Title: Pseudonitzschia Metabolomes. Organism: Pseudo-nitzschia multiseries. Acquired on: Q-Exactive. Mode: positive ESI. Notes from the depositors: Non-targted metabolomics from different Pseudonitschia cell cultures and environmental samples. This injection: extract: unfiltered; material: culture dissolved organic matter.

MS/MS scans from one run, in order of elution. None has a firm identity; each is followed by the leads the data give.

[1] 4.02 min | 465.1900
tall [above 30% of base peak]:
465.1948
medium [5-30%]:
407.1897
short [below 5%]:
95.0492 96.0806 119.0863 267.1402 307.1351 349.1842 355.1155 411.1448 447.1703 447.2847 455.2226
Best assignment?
Small ions: 119.0863 C9H11+, 96.0806 C6H10N+, 95.0492 C6H7O+. Formula: undetermined. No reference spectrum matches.

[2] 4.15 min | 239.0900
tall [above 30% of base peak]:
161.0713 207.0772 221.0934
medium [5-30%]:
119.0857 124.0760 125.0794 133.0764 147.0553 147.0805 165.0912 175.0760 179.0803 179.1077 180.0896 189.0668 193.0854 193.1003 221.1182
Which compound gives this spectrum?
Small ions: 133.0764 C8H9N2+, 119.0857 C9H11+. Formula: undetermined. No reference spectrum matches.

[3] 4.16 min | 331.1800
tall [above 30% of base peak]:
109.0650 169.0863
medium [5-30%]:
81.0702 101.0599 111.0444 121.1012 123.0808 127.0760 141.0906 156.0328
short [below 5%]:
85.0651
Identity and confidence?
Small ions: 127.0760 C7H11O2+, 123.0808 C8H11O+, 121.1012 C9H13+, 111.0444 C6H7O2+, 109.0650 C7H9O+, 101.0599 C5H9O2+, 81.0702 C6H9+. Formula candidates: C14H27N4O3S+, score 0.40. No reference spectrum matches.
